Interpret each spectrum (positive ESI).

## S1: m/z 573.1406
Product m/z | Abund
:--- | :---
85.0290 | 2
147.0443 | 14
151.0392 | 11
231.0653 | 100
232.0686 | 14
Ranked ion formulas (unconfirmed): C19H29N2O18+ (score 0.30, explains 100%). Retention 371 s.

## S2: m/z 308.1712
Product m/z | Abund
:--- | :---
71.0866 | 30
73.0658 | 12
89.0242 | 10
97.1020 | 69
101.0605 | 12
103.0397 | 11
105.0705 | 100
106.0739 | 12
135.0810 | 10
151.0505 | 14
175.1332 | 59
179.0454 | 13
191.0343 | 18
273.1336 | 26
Ranked ion formulas (unconfirmed): C13H26NO7+ (score 0.13, explains 79%). Fragments with one fitting formula: 105.0705 C8H9+, 103.0397 C4H7O3+, 101.0605 C5H9O2+, 97.1020 C7H13+, 89.0242 C3H5O3+, 73.0658 C4H9O+, 71.0866 C5H11+. Retention 383 s.

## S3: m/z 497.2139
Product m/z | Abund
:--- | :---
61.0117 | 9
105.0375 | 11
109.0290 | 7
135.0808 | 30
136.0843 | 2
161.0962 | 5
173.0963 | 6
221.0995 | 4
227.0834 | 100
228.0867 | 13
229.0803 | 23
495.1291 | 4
Ranked ion formulas (unconfirmed): C24H37N2O5S2+ (score 0.19, explains 84%). Fragments with one fitting formula: 135.0808 C9H11O+, 109.0290 C6H5O2+. Retention 391 s.

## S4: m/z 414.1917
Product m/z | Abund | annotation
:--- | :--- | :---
115.0759 | 25 | C6H11O2+
157.1013 | 17 | C12H13+
185.1330 | 30 | C14H17+
197.0451 | 19 | C9H9O5+
211.1121 | 57 | C15H15O+
239.1068 | 33 | C16H15O2+
265.1226 | 23 | C18H17O2+
271.1330 | 15 | C17H19O3+
336.1597 | 100 | C21H22NO3+
337.1670 | 22 | C18H25O6+
354.1700 | 60 | C21H24NO4+
355.1751 | 14 | 
364.1542 | 29 | C22H22NO4+
382.1653 | 17 | C22H24NO5+
Ion C23H28NO6+, likely [M+H]+ of C23H27NO6; structure open. Retention 392 s.

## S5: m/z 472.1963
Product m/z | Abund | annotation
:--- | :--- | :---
73.0659 | 9 | C4H9O+
101.0604 | 9 | C5H9O2+
107.0498 | 25 | C7H7O+
121.0651 | 9 | C8H9O+
151.0393 | 14 | C8H7O3+
185.1330 | 14 | C14H17+
187.0735 | 14 | 
213.1277 | 8 | C15H17O+
236.0531 | 37 | 
255.1017 | 11 | C16H15O3+
334.1454 | 9 | C21H20NO3+
454.1824 | 16 | 
470.1777 | 12 | 
472.1955 | 100 | precursor
Ion formula probably C25H30NO8+. Retention 392 s.

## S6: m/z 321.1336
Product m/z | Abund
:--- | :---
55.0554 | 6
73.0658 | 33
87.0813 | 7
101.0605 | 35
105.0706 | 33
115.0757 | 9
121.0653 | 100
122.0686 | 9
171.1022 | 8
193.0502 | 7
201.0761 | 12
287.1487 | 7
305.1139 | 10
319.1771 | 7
Ranked ion formulas (unconfirmed): C17H21O6+ (score 0.63, explains 65%). Top candidate: [M+H]+ of C17H20O6. Under C17H21O6+: assigned ions: 201.0761 C9H13O5+, 193.0502 C10H9O4+, 171.1022 C9H15O3+, 121.0653 C8H9O+, 115.0757 C6H11O2+, 105.0706 C8H9+, 101.0605 C5H9O2+, 87.0813 C5H11O+, 73.0658 C4H9O+, 55.0554 C4H7+. Retention 376 s.

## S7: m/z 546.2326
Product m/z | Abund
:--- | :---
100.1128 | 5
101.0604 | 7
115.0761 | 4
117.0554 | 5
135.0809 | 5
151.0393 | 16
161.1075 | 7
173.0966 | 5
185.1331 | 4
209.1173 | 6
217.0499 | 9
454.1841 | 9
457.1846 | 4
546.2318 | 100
Fragments with one fitting formula: 161.1075 C10H13N2+, 135.0809 C9H11O+, 117.0554 C5H9O3+, 115.0761 C6H11O2+, 101.0604 C5H9O2+, 100.1128 C6H14N+. Retention 390 s.

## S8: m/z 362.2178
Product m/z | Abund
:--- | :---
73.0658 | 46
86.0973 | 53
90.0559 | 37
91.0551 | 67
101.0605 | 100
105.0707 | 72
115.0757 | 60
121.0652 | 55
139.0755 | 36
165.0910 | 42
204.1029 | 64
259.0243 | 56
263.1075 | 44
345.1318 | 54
Ranked ion formulas (unconfirmed): C17H32NO7+ (score 0.36, explains 74%). Fragments with one fitting formula: 121.0652 C8H9O+, 115.0757 C6H11O2+, 105.0707 C8H9+, 101.0605 C5H9O2+, 91.0551 C7H7+, 90.0559 C3H8NO2+, 86.0973 C5H12N+, 73.0658 C4H9O+. Retention 392 s.

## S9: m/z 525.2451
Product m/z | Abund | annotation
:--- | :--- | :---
109.0654 | 18 | C7H9O+
117.0552 | 14 | C5H9O3+
135.0808 | 44 | C9H11O+
137.0601 | 15 | C8H9O2+
173.0963 | 38 | C12H13O+
201.0908 | 14 | C13H13O2+
202.0864 | 31 | 
209.1170 | 23 | C12H17O3+
220.0967 | 16 | 
227.0838 | 100 | 
244.0966 | 18 | 
262.1076 | 29 | 
281.1162 | 14 | C16H18NaO3+
436.1737 | 27 | 
Ion formula probably C28H38NaO8+. Retention 379 s.

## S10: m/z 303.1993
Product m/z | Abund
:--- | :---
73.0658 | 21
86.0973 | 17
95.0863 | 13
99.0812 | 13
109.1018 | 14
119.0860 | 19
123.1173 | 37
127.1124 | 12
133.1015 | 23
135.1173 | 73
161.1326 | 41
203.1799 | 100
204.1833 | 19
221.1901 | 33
Fragments with one fitting formula: 127.1124 C8H15O+, 123.1173 C9H15+, 109.1018 C8H13+, 99.0812 C6H11O+, 95.0863 C7H11+, 86.0973 C5H12N+, 73.0658 C4H9O+. Retention 375 s.

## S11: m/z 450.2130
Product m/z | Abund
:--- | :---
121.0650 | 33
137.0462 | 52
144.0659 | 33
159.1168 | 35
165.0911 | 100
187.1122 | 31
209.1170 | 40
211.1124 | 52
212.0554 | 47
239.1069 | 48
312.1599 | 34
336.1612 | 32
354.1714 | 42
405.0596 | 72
Fragments with one fitting formula: 159.1168 C12H15+, 144.0659 C6H10NO3+, 137.0462 C5H5N4O+. Retention 389 s.

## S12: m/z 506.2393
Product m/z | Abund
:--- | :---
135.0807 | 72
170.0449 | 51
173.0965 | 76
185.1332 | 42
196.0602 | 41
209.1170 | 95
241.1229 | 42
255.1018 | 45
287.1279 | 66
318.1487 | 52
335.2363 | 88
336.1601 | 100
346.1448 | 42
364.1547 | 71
No annotation. Retention 389 s.

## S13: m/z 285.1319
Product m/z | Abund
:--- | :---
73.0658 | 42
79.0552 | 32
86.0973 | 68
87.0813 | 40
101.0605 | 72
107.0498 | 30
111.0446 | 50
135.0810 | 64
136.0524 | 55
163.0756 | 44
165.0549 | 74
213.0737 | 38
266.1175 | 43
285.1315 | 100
Fragments with one fitting formula: 135.0810 C9H11O+, 111.0446 C6H7O2+, 107.0498 C7H7O+, 101.0605 C5H9O2+, 87.0813 C5H11O+, 86.0973 C5H12N+, 79.0552 C6H7+, 73.0658 C4H9O+. Retention 377 s.

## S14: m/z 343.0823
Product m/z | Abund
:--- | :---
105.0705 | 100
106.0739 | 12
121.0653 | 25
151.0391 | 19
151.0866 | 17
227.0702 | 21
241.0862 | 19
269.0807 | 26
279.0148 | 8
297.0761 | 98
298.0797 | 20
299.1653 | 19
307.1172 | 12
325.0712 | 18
Ranked ion formulas (unconfirmed): C18H15O7+ (score 0.85, explains 71%). Top candidate: [M+H]+ of C18H14O7. Under C18H15O7+: assigned ions: 325.0712 C18H13O6+, 297.0761 C17H13O5+, 269.0807 C16H13O4+, 241.0862 C15H13O3+, 227.0702 C14H11O3+, 151.0391 C8H7O3+, 121.0653 C8H9O+, 105.0705 C8H9+. Retention 392 s.

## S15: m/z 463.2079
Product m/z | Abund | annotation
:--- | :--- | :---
243.1019 | 43 | C15H15O3+
271.0964 | 76 | C16H15O4+
285.1117 | 48 | C17H17O4+
287.1276 | 32 | C17H19O4+
303.1231 | 30 | C17H19O5+
350.1391 | 37 | C21H20NO4+
354.1339 | 33 | C20H20NO5+
368.1498 | 32 | C21H22NO5+
378.1327 | 42 | C19H22O8+•
380.1497 | 57 | C22H22NO5+
396.1443 | 100 | C22H22NO6+
397.1482 | 38 | 
410.1613 | 32 | C23H24NO6+
428.1712 | 55 | C23H26NO7+
Ion formula probably C23H31N2O8+. This ion alone may not settle the call. Retention 372 s.

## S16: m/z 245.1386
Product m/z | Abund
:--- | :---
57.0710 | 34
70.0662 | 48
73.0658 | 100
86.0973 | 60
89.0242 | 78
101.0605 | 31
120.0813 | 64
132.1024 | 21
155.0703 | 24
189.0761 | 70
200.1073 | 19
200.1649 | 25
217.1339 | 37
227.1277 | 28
Neutral losses: C4H8 to 189.0761. Fragments with one fitting formula: 120.0813 C8H10N+, 101.0605 C5H9O2+, 89.0242 C3H5O3+, 86.0973 C5H12N+, 73.0658 C4H9O+, 70.0662 C4H8N+. Retention 372 s.

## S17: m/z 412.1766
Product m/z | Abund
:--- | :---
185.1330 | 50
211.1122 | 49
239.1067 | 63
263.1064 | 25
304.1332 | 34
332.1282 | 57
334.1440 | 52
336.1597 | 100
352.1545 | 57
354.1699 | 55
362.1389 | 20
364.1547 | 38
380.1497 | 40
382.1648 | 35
Likely metal adduct ion. Retention 381 s.

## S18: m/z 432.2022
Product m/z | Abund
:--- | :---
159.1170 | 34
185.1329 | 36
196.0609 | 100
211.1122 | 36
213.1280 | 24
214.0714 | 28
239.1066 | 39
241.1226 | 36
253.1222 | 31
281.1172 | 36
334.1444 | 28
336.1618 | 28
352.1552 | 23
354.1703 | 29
Probably not a sample metabolite as such: calcium adduct ion, CaC17H34N3O7+. Retention 376 s.

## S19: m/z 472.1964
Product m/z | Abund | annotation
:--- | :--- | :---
105.0705 | 22 | C8H9+
121.0653 | 19 | C8H9O+
153.0545 | 27 | C8H9O3+
185.1327 | 35 | C14H17+
211.1118 | 20 | C15H15O+
239.1069 | 18 | C16H15O2+
255.1013 | 19 | C16H15O3+
314.0798 | 23 | C17H14O6+•
322.1433 | 32 | C20H20NO3+
334.1438 | 23 | C21H20NO3+
350.1388 | 20 | C21H20NO4+
410.1958 | 18 | C24H28NO5+
454.1842 | 36 | 
472.1953 | 100 | precursor
Ion formula probably C25H30NO8+. Retention 382 s.

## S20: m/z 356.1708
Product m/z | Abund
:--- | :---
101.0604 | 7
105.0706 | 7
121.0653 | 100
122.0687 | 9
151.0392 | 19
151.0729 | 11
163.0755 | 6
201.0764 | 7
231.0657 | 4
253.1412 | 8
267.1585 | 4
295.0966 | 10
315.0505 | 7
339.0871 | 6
Fragments with one fitting formula: 121.0653 C8H9O+, 105.0706 C8H9+, 101.0604 C5H9O2+. Retention 392 s.

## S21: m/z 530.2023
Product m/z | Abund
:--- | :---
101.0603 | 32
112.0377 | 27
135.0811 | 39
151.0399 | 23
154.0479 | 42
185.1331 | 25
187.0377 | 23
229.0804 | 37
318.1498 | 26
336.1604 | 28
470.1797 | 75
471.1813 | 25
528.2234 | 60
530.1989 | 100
Fragments with one fitting formula: 135.0811 C9H11O+, 101.0603 C5H9O2+. Retention 381 s.

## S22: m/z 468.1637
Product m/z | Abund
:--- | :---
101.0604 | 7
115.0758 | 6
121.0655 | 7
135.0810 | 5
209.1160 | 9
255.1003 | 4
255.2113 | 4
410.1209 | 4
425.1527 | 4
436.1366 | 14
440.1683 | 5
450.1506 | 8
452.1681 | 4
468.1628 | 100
Fragments with one fitting formula: 135.0810 C9H11O+, 121.0655 C8H9O+, 115.0758 C6H11O2+, 101.0604 C5H9O2+. Retention 377 s.

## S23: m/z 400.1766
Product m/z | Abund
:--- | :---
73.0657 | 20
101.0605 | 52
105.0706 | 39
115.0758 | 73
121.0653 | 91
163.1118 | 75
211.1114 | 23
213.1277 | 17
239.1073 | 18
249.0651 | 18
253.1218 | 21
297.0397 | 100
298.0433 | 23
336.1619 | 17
Ranked ion formulas (unconfirmed): C22H26NO6+ (score 0.42, explains 79%). Neutral losses: CH2O2 + H2O to 336.1619. Fragments with one fitting formula: 121.0653 C8H9O+, 115.0758 C6H11O2+, 105.0706 C8H9+, 101.0605 C5H9O2+, 73.0657 C4H9O+. Retention 383 s.

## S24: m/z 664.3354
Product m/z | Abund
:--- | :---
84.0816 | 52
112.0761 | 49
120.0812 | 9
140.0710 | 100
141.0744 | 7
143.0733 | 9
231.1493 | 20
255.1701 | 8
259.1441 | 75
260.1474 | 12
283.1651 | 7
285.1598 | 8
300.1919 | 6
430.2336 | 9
Fragments with one fitting formula: 140.0710 C7H10NO2+, 120.0812 C8H10N+, 112.0761 C6H10NO+, 84.0816 C5H10N+. Retention 375 s.

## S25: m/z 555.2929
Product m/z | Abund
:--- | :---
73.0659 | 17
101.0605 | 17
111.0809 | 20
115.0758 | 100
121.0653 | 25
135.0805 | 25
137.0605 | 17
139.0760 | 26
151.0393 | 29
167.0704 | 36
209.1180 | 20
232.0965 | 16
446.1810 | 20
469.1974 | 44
Fragments with one fitting formula: 137.0605 C8H9O2+, 121.0653 C8H9O+, 115.0758 C6H11O2+, 111.0809 C7H11O+, 101.0605 C5H9O2+. Retention 381 s.

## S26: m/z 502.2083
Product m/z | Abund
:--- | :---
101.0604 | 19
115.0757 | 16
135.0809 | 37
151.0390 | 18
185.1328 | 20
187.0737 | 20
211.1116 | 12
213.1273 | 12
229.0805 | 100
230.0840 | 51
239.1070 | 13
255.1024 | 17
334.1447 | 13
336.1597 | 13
Fragments with one fitting formula: 135.0809 C9H11O+, 115.0757 C6H11O2+, 101.0604 C5H9O2+. Retention 392 s.

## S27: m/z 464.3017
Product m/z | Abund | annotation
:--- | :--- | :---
76.0402 | 12 | C2H6NO2+
209.1326 | 10 | C16H17+
227.1430 | 27 | C16H19O+
235.1481 | 8 | C18H19+
253.1586 | 18 | C18H21O+
317.2266 | 37 | C24H29+
318.2302 | 9 | 
335.2371 | 100 | C24H31O+
336.2405 | 28 | 
353.2475 | 35 | C24H33O2+
354.2508 | 9 | 
410.2692 | 22 | C26H36NO3+
411.2717 | 7 | 
428.2795 | 18 | C26H38NO4+
Ion formula probably C26H42NO6+. Retention 389 s.

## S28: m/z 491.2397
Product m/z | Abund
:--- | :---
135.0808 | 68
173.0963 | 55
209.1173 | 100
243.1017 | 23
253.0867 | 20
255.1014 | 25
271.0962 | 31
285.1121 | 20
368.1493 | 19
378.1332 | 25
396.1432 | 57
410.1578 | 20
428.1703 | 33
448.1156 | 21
Fragments with one fitting formula: 135.0808 C9H11O+. Retention 373 s.

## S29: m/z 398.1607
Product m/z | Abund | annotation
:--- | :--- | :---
101.0605 | 45 | C5H9O2+
105.0706 | 17 | C8H9+
107.0497 | 18 | C7H7O+
121.0653 | 50 | C8H9O+
129.0550 | 24 | C6H9O3+
211.1125 | 25 | C15H15O+
217.0504 | 17 | C12H9O4+
238.0977 | 42 | 
239.1062 | 25 | 
297.0398 | 100 | C16H9O6+
298.0432 | 16 | 
318.1488 | 25 | C21H20NO2+
336.1603 | 30 | C21H22NO3+
338.1378 | 30 | 
Ion formula probably C22H24NO6+. This scan alone may not settle the call. Retention 382 s.

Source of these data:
Organism or sample type: Fusarium fujikuroi
MS platform: Q Exactive
Material: culture extract
Treatment: unconditioned medium control
Medium: low-nitrogen ICI medium (6 mM NH4NO3)
Study: Fusarium
Keywords: Co-Culture 10% ICI 100% ICI
Accession: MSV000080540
